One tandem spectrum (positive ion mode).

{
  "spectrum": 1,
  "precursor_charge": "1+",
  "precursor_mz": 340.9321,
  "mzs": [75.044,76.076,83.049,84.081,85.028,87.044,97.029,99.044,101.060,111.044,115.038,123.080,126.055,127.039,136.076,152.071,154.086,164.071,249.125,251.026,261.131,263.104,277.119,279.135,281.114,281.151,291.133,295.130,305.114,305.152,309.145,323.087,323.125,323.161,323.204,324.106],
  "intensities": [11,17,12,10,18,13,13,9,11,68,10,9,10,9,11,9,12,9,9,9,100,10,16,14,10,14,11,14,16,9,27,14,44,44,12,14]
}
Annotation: Reads as inorganic or metal-containing ion. A better scan would help confirm this. tR 0.7 min.

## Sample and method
Source given for the study: Ocean Environmental Samples
MS platform: Q Exactive
Method: Q Exactive LC-MS
Data set: 220420 PlumesBlooms EnvMetabOrbi
